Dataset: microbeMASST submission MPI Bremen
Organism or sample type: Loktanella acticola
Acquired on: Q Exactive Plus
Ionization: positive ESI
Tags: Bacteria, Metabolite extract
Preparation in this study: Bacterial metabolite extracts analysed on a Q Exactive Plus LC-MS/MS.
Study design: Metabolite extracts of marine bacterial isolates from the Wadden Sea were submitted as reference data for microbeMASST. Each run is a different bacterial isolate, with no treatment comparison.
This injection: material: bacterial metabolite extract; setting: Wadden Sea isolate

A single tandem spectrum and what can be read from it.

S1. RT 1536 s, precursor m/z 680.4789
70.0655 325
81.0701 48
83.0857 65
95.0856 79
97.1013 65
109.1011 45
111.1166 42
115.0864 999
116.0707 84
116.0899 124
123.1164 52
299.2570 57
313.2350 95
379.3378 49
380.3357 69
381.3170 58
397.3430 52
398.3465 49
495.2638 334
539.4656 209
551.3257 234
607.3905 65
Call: Low-mass fragments fit 123.1164 C9H15+, 116.0707 C5H10NO2+, 115.0864 C5H11N2O+, 97.1013 C7H13+, 95.0856 C7H11+, 83.0857 C6H11+, 70.0655 C4H8N+.
